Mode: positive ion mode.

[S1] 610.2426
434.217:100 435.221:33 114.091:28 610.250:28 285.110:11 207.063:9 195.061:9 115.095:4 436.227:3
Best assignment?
Tentative formulas, best first: C24H40N3O15+ (score 0.21, explains 80%). Retention time: 3.3 min.

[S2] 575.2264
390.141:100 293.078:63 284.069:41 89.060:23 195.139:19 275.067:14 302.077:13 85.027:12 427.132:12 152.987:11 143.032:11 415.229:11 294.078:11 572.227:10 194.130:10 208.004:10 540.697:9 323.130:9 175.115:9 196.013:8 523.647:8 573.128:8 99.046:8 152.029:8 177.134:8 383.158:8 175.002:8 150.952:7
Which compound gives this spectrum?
Fragments with one fitting formula: 89.060 C4H9O2+, 85.027 C4H5O2+. Retention time: 3.4 min.

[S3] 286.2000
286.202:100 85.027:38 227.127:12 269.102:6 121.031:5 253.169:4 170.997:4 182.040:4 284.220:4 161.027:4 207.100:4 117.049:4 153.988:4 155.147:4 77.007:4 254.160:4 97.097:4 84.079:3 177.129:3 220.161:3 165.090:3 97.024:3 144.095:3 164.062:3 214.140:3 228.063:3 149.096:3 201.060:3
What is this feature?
Mass differences fit C3H9N to 227.127. Fragments with one fitting formula: 85.027 C4H5O2+. Retention time: 3.4 min.

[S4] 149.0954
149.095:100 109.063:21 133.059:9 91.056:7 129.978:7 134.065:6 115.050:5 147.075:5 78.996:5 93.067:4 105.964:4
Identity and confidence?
Best ion formula, uncertain: C10H13O+. Retention time: 3.5 min.

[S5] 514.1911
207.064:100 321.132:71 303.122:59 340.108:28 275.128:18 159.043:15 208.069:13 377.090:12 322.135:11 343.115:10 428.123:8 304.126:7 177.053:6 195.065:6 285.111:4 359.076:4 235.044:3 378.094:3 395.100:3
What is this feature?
Assigned ions: 321.132 C17H21O6+, 303.122 C17H19O5+, 207.064 C11H11O4+. Tentatively mycophenolic acid acyl glucuronide, COc1c(C)c2c(c(O)c1CC=C(C)CCC(=O)OC1OC(C(=O)O)C(O)C(O)C1O)C(=O)OC2 or a related isomer (C23H28O12, [M+NH4]+). Retention time: 3.5 min.
Ranked candidates for C23H28O12 [M+NH4]+: mycophenolic acid acyl glucuronide, COc1c(C)c2c(c(O)c1CC=C(C)CCC(=O)OC1OC(C(=O)O)C(O)C(O)C1O)C(=O)OC2, p=0.68; mycophenolic acid glucuronide, COc1c(C)c2c(c(OC3OC(C(=O)O)C(O)C(O)C3O)c1CC=C(C)CCC(=O)O)C(=O)OC2, p=0.14; none of these, p=0.18

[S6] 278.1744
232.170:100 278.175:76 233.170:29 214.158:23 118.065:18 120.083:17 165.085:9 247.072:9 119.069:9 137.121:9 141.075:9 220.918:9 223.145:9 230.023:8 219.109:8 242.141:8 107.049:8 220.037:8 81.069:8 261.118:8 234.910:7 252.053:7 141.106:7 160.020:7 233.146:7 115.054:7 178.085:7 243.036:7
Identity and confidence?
Mass differences fit CH2O2 + H2O to 214.158. Peaks explained: 214.158 C15H20N+, 119.069 C5H11O3+, 118.065 C8H8N+. C16H24NO3+; most likely C16H23NO3 as [M+H]+. No structure assigned. Retention time: 3.6 min.

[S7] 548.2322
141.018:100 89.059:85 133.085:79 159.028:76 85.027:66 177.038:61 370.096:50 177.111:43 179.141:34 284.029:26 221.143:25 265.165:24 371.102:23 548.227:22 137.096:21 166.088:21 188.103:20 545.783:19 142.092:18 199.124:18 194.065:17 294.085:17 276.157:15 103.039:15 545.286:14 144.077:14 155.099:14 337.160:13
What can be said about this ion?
Fragment formulas: 370.096 C12H20NO12+, 177.038 C6H9O6+, 159.028 C6H7O5+, 133.085 C6H13O3+, 89.059 C4H9O2+, 85.027 C4H5O2+. Best ion formula, uncertain: C24H38NO13+. Retention time: 3.7 min.

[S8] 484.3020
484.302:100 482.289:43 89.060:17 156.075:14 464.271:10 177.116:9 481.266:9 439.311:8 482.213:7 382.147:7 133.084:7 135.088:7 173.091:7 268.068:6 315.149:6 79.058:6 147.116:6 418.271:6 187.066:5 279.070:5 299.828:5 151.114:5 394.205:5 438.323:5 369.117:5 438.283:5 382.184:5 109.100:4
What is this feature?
Fragments with one fitting formula: 156.075 C6H10N3O2+, 147.116 C11H15+, 89.060 C4H9O2+. Retention time: 3.7 min.

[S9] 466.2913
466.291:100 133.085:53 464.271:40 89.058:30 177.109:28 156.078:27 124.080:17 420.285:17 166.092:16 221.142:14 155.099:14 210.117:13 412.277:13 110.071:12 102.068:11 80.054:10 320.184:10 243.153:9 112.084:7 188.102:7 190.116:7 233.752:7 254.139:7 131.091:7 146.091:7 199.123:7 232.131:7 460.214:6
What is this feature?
Mass differences fit CH2O2 to 420.285. Fragments with one fitting formula: 146.091 C5H12N3O2+, 133.085 C6H13O3+, 89.058 C4H9O2+. Retention time: 3.8 min.

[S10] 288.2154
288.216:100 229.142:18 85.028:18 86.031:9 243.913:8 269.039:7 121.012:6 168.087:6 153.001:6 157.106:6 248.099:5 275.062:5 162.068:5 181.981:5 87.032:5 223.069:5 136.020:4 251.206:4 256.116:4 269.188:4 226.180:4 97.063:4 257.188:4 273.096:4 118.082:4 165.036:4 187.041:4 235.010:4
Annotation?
Mass differences fit C3H9N to 229.142. Fragments: 229.142 C12H21O4+, 226.180 C13H24NO2+, 85.028 C4H5O2+. Best ion formula, uncertain: C15H30NO4+. Retention time: 4.0 min.

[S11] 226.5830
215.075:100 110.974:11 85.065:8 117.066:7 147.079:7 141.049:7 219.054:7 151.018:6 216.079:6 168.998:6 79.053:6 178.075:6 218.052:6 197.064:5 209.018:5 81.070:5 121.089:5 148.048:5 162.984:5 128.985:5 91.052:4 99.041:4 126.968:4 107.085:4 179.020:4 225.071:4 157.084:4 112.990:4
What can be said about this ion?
No confident match or formula. Retention time: 4.2 min.

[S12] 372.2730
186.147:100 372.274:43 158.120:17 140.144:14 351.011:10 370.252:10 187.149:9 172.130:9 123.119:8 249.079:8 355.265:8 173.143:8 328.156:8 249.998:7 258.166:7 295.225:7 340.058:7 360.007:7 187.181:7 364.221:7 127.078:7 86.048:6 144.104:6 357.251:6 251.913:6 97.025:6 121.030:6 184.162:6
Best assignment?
Peaks explained: 295.225 C18H31O3+, 186.147 C10H20NO2+. Best ion formula, uncertain: C20H38NO5+. Retention time: 4.4 min.

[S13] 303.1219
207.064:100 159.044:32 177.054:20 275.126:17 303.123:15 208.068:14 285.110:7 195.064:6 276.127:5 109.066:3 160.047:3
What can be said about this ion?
Mass differences fit CO to 275.126. Assigned ions: 207.064 C11H11O4+, 177.054 C10H9O3+, 159.044 C10H7O2+. Tentatively mycophenolic acid, COc1c(C)c2c(c(O)c1CC=C(C)CCC(=O)O)C(=O)OC2 (C17H20O6, [M+H-H2O]+). Retention time: 4.5 min.
Ranked candidates for C17H20O6 [M+H-H2O]+: mycophenolic acid, COc1c(C)c2c(c(O)c1CC=C(C)CCC(=O)O)C(=O)OC2, p=0.57; COc1c(C)c2c(c(O)c1CC=C(C)CCC(=O)O)CC(=O)O2, p=0.03; none of these, p=0.40

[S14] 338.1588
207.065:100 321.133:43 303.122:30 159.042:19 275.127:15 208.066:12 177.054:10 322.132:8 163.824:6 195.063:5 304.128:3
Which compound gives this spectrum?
Mass differences fit NH3 to 321.133, H2O + NH3 to 303.122. Main product ions: 321.133 C17H21O6+, 303.122 C17H19O5+, 275.127 C16H19O4+, 207.065 C11H11O4+. Tentatively mycophenolic acid, COc1c(C)c2c(c(O)c1CC=C(C)CCC(=O)O)C(=O)OC2 (C17H20O6, [M+NH4]+). Likely class: Isocoumarans. Retention time: 4.5 min.
Ranked candidates for C17H20O6 [M+NH4]+: mycophenolic acid, COc1c(C)c2c(c(O)c1CC=C(C)CCC(=O)O)C(=O)OC2, p=0.60; COc1c(C)c2c(c(O)c1CC=C(C)CCC(=O)O)C(=O)CO2, p=0.10; COc1c(C)c2c(c(O)c1CCC1(C)CCC(=O)O1)C(=O)OC2, p=0.07; COc1c(C)c2c(c3c1CCC(C)(CCC(=O)O)O3)C(=O)OC2, p=0.07; COc1c(C)c2c(c(O)c1CC=CCC(C)C(=O)O)C(=O)OC2, p=0.05; none of these, p=0.11

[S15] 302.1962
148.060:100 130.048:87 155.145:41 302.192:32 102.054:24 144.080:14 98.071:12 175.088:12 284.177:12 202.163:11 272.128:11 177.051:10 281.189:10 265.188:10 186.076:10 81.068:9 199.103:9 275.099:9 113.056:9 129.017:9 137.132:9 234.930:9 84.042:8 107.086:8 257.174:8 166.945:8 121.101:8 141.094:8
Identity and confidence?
Fragment formulas: 148.060 C5H10NO4+, 130.048 C5H8NO3+, 102.054 C4H8NO2+. Tentatively Glu-C10:0, CCCCCCCCCC(=O)NC(CCC(=O)O)C(=O)O or a related isomer (C15H27NO5, [M+H]+). Likely class: Carboxylic acids and derivatives. Retention time: 4.6 min.
Ranked candidates for C15H27NO5 [M+H]+: Glu-C10:0, CCCCCCCCCC(=O)NC(CCC(=O)O)C(=O)O, p=0.45; none of these, p=0.55

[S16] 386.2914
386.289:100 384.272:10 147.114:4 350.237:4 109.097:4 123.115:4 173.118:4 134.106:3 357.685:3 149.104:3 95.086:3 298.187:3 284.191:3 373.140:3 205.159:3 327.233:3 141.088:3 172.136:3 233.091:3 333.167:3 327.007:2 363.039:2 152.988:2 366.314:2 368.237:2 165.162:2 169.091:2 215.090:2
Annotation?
Best ion formula, uncertain: C21H40NO5+. A better scan would help confirm this. Retention time: 5.0 min.

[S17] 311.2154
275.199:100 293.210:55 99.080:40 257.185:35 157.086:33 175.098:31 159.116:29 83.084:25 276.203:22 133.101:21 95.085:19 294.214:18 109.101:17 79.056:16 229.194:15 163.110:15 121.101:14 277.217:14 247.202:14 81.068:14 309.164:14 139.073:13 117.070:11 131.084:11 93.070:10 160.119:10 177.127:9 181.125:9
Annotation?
Fragments with one fitting formula: 133.101 C10H13+, 109.101 C8H13+, 95.085 C7H11+. Retention time: 5.0 min.

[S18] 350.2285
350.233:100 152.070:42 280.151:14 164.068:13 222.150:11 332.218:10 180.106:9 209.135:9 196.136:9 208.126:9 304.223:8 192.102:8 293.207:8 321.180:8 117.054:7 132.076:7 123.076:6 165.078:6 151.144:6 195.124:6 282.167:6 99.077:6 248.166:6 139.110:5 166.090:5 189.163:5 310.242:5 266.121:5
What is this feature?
Mass differences fit H2O to 332.218, CH2O2 to 304.223, C5H8 to 282.167. Fragments with one fitting formula: 117.054 C5H9O3+. Retention time: 5.7 min.

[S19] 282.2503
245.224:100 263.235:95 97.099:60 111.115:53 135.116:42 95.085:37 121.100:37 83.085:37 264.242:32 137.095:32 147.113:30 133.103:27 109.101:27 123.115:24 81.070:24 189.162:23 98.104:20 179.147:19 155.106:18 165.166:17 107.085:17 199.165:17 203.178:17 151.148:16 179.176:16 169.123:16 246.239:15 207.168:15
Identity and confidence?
Composition C18H33O2+; not identified further. What was isolated is the M+1 isotope of that ion. Retention time: 6.1 min.

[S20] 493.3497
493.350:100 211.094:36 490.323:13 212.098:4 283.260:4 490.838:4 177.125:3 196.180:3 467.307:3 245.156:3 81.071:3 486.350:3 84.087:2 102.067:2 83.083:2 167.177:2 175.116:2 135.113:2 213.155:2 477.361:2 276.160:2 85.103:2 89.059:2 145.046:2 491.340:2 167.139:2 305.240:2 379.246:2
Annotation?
Assigned ions: 283.260 C18H35O2+, 211.094 C9H16NaO4+. Best ion formula, uncertain: C27H50NaO6+. Retention time: 7.4 min.

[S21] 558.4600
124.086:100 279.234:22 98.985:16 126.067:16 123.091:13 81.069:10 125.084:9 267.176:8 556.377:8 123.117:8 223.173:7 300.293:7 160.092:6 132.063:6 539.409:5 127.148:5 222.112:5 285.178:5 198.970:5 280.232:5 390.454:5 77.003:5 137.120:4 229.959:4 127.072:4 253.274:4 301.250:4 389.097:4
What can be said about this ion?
Fragments with one fitting formula: 124.086 C6H10N3+, 123.091 C7H11N2+, 81.069 C6H9+. Retention time: 9.0 min.

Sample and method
Source: Homo sapiens
Instrument: maXis
Study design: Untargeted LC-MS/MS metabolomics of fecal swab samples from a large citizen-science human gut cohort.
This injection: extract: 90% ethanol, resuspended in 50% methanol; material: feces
Project: AmericanGut3K dataset
MassIVE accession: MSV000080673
